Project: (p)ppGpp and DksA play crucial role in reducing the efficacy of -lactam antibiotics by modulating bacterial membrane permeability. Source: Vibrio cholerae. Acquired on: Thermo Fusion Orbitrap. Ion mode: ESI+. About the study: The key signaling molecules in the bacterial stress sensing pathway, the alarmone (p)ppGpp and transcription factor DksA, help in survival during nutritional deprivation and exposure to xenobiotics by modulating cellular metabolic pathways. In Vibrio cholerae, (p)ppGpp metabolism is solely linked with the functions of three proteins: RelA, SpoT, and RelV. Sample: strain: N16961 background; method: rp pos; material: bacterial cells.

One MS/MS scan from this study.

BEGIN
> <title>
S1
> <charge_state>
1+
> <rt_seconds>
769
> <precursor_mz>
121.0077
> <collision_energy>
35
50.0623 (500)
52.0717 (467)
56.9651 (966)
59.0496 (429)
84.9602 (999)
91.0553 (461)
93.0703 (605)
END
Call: Likely inorganic or metal-containing ion. A better scan would help confirm this. (p = 0.78) The spectrum may be mixed.
